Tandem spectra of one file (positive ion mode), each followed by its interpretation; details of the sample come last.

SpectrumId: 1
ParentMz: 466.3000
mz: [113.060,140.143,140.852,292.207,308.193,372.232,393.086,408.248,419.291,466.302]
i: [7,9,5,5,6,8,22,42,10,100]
Fragments with one fitting formula: 140.143 C9H18N+. Elutes at 7.1 min.

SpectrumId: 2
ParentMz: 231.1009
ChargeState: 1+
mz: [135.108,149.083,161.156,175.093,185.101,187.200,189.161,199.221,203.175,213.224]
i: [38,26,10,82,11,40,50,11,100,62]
The ion is C14H15O3+. A better scan would help confirm this. Much of the strong signal is not assigned to this ion. Elutes at 7.6 min.

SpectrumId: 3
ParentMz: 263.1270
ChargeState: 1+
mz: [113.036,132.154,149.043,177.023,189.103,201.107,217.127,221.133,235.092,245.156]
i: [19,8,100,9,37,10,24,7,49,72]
The ion is C15H19O4+. A better scan would help confirm this. Much of the strong signal is not assigned to this ion. Elutes at 7.2 min.

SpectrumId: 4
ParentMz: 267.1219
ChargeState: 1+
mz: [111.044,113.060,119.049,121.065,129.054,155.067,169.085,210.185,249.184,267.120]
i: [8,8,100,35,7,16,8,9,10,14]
Assigned ions: 121.065 C8H9O+, 119.049 C8H7O+, 113.060 C6H9O2+, 111.044 C6H7O2+. Best ion formula, uncertain: C14H19O5+. Elutes at 7.5 min.

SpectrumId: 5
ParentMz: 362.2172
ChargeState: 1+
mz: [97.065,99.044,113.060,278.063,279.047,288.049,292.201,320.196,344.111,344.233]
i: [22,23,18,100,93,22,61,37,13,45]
Fragments with one fitting formula: 113.060 C6H9O2+, 99.044 C5H7O2+, 97.065 C6H9O+. Elutes at 7.1 min.

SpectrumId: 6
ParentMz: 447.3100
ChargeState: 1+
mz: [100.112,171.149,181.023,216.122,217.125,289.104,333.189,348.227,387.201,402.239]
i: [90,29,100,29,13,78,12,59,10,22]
Fragments with one fitting formula: 100.112 C6H14N+. Elutes at 6.9 min.

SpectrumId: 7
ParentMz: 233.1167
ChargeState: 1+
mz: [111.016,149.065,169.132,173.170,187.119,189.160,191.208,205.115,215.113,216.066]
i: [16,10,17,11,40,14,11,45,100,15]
The ion is C14H17O3+. A better scan would help confirm this. Much of the strong signal is not assigned to this ion. Elutes at 7.1 min.

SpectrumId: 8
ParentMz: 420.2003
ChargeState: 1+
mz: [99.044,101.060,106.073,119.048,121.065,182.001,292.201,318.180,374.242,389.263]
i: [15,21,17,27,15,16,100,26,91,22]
Fragments with one fitting formula: 121.065 C8H9O+, 101.060 C5H9O2+, 99.044 C5H7O2+. Elutes at 7.3 min.

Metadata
Species: Homo sapiens
MS platform: LTQ Orbitrap Velos
This injection: time: 48 h; method: lipidomics, positive mode, LTQ Orbitrap Velos, HSS T3 column; treatment: mock infection; extract: MPLEx chloroform/methanol, organic phase; material: primary human airway epithelial cells
Project: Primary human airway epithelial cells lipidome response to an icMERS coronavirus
